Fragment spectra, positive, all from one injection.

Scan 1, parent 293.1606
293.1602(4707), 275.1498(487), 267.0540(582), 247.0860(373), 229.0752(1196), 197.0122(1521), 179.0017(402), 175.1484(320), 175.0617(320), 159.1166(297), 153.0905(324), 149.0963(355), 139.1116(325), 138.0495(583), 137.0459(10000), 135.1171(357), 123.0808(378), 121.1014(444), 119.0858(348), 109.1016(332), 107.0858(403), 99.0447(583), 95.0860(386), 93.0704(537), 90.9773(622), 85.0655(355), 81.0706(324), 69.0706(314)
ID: Formula candidates: C14H29O2S2+ (65% of fragment height). The first would be C14H28O2S2 as [M+H]+. Small ions: 99.0447 C5H7O2+, 93.0704 C7H9+. Retention time: 190 s.

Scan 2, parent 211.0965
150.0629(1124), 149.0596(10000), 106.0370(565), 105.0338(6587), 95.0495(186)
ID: Assigned ions: 149.0596 C9H9O2+, 105.0338 C7H5O+. Likely 2-(2-Hydroxyethoxy)ethyl benzoate, O=C(OCCOCCO)c1ccccc1 (C11H14O4, [M+H]+). Confidence 0.76. Retention time: 192 s.
Structure candidates for C11H14O4 [M+H]+, most likely first: 2-(2-Hydroxyethoxy)ethyl benzoate, O=C(OCCOCCO)c1ccccc1 (76%); something else (24%)

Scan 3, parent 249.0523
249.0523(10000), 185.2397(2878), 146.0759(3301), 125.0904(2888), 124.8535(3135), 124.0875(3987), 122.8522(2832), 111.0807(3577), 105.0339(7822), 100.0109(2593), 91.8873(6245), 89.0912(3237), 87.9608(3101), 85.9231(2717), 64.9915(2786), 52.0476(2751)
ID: The ion is C11H14KO4+. Another ion of the same compound would help confirm this. Much of the strong signal is not assigned to this ion. Retention time: 192 s.

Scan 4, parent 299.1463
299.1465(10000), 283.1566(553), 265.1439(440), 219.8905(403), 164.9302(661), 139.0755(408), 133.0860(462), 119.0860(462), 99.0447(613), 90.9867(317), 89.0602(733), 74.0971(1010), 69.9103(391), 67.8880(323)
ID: The ion is C13H24NaO6+. Another ion of the same compound would help confirm this. Retention time: 193 s.

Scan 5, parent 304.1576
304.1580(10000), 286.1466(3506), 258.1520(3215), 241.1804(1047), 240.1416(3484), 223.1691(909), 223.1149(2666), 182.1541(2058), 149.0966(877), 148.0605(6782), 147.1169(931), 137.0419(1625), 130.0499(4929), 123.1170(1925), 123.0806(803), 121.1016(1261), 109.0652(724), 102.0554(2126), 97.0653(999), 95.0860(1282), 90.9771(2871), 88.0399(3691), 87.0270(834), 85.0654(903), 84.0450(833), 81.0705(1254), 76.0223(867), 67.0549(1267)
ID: Main product ions: 148.0605 C5H10NO4+, 130.0499 C5H8NO3+, 88.0399 C3H6NO2+. Ion C14H26NO4S+, likely [M+H]+ of C14H25NO4S; structure open. Confidence 0.81. Retention time: 194 s.
Structure candidates for C14H25NO4S [M+H]+, most likely first: O=C(O)CCCCCCCC=CCNC(CS)C(=O)O (in silico) (12%); something else (88%)

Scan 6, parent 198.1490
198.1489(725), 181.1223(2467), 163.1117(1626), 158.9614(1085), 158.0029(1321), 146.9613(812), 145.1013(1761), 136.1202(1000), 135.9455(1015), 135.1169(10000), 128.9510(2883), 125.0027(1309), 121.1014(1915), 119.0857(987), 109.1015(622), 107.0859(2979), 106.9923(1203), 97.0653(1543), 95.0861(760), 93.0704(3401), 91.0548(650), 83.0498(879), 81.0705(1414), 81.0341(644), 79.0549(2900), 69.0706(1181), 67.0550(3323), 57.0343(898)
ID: Ion formula probably C11H20NO2+. Confidence 0.88. Retention time: 195 s.

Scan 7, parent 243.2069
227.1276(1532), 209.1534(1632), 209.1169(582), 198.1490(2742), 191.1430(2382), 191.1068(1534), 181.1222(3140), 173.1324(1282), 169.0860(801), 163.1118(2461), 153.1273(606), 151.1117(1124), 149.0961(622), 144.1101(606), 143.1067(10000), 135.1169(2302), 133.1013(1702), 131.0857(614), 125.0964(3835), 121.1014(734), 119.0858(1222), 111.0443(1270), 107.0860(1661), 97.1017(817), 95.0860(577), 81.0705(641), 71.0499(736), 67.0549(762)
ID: Losses from the precursor: C2H7N to 198.1490. Small ions: 143.1067 C8H15O2+, 135.1169 C10H15+, 125.0964 C8H13O+, 107.0860 C8H11+, 97.1017 C7H13+. Retention time: 195 s.

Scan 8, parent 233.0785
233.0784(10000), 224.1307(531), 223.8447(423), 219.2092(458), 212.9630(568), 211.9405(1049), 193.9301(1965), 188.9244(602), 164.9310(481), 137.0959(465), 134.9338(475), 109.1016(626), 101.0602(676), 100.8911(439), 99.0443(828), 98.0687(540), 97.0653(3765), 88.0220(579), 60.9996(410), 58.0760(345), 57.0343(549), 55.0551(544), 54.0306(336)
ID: Fragment formulas: 99.0443 C5H7O2+, 97.0653 C6H9O+. Tentatively Dimethyl carbate, COC(=O)C1C2C=CC(C2)C1C(=O)OC (C11H14O4, [M+Na]+). Retention time: 196 s.

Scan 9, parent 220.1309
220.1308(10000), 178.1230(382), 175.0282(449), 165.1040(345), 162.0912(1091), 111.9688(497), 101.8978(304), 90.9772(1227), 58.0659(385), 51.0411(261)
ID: Reads as inorganic or metal-containing ion. A better scan would help confirm this. Confidence 0.78. Retention time: 196 s.

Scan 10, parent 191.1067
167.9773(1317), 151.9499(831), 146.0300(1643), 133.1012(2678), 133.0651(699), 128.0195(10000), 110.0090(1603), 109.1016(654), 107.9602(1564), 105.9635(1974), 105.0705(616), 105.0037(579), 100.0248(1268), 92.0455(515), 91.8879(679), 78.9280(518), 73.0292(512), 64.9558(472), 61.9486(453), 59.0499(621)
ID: Ion formula probably C12H15O2+. A better scan would help confirm this. Much of the strong signal is not assigned to this ion. Retention time: 196 s.

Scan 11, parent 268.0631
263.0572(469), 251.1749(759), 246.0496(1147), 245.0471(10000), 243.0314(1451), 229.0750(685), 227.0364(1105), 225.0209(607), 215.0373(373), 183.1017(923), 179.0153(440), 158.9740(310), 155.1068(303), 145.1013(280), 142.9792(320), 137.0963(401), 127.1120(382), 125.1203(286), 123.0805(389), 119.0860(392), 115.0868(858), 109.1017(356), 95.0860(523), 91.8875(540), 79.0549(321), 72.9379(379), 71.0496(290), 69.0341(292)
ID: Likely iron adduct ion: FeC11H18NO3+. Confidence 0.57. Retention time: 196 s.

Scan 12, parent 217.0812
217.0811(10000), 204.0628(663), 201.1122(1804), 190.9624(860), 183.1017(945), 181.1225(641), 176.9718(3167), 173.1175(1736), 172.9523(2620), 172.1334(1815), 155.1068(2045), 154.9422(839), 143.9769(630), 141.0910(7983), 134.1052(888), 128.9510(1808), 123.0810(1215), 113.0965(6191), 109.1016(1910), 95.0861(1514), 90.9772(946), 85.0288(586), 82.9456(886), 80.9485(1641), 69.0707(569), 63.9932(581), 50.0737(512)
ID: Small ions: 85.0288 C4H5O2+. Retention time: 198 s.

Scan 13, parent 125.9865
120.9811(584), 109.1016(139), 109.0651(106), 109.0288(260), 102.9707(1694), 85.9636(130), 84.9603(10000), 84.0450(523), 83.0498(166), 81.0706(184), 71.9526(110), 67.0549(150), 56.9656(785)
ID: Likely calcium adduct ion: CaC3H4NO2+. Confidence 0.65. Retention time: 198 s.

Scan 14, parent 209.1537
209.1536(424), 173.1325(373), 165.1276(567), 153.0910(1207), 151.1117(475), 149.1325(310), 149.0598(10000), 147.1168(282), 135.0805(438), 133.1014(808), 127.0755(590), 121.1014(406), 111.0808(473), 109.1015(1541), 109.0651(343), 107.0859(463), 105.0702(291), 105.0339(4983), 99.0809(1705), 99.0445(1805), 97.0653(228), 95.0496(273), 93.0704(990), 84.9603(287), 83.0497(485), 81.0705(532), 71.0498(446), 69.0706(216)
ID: Main product ions: 105.0339 C7H5O+, 99.0445 C5H7O2+. Ion C13H21O2+, likely [M+H]+ of C13H20O2; structure open. Confidence 0.88. Retention time: 200 s.

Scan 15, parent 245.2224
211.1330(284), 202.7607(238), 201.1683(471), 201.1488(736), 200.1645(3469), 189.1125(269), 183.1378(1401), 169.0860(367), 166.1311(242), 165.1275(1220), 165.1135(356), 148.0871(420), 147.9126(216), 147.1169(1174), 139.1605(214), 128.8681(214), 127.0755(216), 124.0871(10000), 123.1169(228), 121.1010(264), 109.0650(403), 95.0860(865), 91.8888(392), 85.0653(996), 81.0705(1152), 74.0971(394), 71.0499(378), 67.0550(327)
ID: Losses from the precursor: C2H7N to 200.1645. Small ions: 85.0653 C5H9O+. Retention time: 204 s.

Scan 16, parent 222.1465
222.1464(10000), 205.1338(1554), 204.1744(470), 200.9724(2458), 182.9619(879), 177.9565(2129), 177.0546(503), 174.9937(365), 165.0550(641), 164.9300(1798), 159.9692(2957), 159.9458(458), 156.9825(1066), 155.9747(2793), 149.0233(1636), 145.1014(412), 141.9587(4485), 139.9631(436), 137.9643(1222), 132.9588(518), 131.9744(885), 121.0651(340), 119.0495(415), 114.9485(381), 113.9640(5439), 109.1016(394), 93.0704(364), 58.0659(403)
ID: The ion is C11H21NNaO2+. Another ion of the same compound would help confirm this. Much of the strong signal is not assigned to this ion. Retention time: 205 s.

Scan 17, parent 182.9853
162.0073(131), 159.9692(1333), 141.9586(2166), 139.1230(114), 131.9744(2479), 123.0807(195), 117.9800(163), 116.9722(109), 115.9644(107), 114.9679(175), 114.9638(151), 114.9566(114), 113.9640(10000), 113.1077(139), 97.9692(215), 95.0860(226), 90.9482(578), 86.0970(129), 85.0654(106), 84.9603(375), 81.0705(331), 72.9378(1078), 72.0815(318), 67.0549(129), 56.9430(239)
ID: Reads as inorganic or metal-containing ion. Confidence 0.80. Retention time: 206 s.

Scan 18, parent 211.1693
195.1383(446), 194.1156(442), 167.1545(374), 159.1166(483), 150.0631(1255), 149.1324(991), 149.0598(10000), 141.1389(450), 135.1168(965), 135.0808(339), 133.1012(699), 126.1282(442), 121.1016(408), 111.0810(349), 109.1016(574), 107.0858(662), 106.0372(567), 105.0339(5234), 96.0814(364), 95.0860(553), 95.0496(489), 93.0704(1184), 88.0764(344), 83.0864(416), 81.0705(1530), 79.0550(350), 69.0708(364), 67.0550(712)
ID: Main product ions: 149.1324 C11H17+, 93.0704 C7H9+, 81.0705 C6H9+. Ion C13H23O2+, likely [M+H]+ of C13H22O2; structure open. Much of the strong signal is not assigned to this ion. Retention time: 207 s.

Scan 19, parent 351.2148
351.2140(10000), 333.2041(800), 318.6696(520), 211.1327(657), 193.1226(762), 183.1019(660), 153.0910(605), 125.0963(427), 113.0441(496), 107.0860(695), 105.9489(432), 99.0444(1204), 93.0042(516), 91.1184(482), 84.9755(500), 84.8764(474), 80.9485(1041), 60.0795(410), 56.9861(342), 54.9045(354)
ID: Ion C18H32NaO5+, likely [M+Na]+ of C18H32O5; structure open. Another ion of the same compound would help confirm this. Confidence 0.78. Retention time: 207 s.

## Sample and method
Organism: Homo sapiens
Acquired on: Q Exactive
Study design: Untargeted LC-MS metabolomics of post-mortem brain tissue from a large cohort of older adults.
Material: brain tissue
Title: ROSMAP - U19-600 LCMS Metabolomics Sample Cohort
